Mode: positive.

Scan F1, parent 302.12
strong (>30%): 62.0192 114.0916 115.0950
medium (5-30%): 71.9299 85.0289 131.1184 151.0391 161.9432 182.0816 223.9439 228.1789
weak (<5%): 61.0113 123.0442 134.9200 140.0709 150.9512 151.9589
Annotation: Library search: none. No formula scored well. Small ions: 114.0916 C6H12NO+, 85.0289 C4H5O2+. RT = 91 s

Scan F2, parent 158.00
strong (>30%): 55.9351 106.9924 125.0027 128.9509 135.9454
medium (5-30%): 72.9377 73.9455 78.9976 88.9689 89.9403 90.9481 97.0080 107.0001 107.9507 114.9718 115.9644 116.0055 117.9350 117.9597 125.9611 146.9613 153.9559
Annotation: Likely inorganic or metal-containing ion. RT = 91 s

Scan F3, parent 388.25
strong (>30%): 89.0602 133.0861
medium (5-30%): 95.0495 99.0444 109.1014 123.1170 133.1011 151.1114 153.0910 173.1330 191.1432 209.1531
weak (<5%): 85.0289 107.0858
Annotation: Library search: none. No formula scored well. Small ions: 173.1330 C13H17+, 123.1170 C9H15+, 109.1014 C8H13+, 99.0444 C5H7O2+, 95.0495 C6H7O+, 89.0602 C4H9O2+. Often a marker: 89.0602 (polyethylene glycol unit); isomers are possible. RT = 91 s

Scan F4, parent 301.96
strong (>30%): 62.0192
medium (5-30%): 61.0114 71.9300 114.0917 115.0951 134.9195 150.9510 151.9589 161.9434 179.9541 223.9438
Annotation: Likely inorganic or metal-containing ion. RT = 92 s

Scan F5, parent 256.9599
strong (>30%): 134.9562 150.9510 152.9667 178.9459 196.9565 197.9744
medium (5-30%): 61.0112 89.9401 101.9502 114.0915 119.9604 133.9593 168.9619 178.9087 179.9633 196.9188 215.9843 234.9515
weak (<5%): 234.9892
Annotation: Likely inorganic or metal-containing ion. RT = 93 s

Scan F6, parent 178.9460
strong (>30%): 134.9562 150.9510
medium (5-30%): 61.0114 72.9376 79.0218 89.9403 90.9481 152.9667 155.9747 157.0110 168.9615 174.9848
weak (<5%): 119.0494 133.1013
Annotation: Likely inorganic or metal-containing ion. RT = 93 s

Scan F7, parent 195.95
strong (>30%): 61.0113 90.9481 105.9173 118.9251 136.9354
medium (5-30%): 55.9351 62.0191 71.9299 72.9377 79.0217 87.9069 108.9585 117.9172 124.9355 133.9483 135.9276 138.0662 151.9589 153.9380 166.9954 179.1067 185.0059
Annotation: Likely inorganic or metal-containing ion. RT = 93 s

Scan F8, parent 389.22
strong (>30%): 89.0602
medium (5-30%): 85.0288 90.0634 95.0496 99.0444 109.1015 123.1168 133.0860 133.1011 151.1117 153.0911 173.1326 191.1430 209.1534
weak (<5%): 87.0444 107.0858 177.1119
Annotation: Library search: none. No formula scored well. Small ions: 173.1326 C13H17+, 151.1117 C10H15O+, 123.1168 C9H15+, 109.1015 C8H13+, 99.0444 C5H7O2+, 95.0496 C6H7O+, 89.0602 C4H9O2+, 85.0288 C4H5O2+. Often a marker: 89.0602 (polyethylene glycol unit); isomers are possible. RT = 93 s

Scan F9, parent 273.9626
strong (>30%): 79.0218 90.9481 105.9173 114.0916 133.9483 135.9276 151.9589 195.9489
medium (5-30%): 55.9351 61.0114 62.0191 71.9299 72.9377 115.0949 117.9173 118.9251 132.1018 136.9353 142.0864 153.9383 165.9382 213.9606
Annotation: Likely inorganic or metal-containing ion. RT = 94 s

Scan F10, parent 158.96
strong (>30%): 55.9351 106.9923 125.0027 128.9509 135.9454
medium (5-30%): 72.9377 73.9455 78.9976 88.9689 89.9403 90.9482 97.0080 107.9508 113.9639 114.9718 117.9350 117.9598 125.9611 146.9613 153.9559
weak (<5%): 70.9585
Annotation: Likely inorganic or metal-containing ion. RT = 94 s

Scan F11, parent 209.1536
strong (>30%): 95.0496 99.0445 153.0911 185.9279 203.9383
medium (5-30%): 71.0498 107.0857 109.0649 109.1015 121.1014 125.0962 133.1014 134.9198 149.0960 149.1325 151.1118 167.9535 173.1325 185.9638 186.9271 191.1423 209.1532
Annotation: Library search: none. No formula scored well. Small ions: 151.1118 C10H15O+, 149.1325 C11H17+, 149.0960 C10H13O+, 125.0962 C8H13O+, 109.1015 C8H13+, 109.0649 C7H9O+, 107.0857 C8H11+, 99.0445 C5H7O2+, 95.0496 C6H7O+. RT = 94 s

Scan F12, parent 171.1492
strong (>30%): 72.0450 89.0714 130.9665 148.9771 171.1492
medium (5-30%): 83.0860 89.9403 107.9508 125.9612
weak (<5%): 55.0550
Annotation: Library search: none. No formula scored well. Small ions: 89.0714 C3H9N2O+, 83.0860 C6H11+, 72.0450 C3H6NO+. RT = 94 s

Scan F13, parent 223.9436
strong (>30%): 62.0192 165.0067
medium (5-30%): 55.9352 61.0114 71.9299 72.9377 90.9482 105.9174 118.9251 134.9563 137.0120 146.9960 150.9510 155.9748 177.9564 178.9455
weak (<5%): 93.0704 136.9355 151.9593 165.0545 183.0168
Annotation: Likely inorganic or metal-containing ion. RT = 94 s

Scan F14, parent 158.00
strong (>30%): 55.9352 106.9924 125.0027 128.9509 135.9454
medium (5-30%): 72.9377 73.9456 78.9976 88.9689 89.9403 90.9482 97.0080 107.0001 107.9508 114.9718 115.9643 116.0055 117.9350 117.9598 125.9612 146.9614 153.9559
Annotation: Likely inorganic or metal-containing ion. RT = 95 s

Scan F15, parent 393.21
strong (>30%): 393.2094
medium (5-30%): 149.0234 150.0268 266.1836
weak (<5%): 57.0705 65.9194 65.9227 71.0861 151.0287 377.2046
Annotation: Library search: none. No formula scored well. Small ions: 71.0861 C5H11+, 57.0705 C4H9+. RT = 95 s

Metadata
Organism or sample type: Euphorbiaceae
Mass spectrometer: Q-Exactive Plus
Preparation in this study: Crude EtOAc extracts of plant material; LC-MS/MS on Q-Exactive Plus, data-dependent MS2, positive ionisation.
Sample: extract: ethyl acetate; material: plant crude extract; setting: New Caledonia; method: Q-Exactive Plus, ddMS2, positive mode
Project: New Caledonian Euphorbiaceae part2
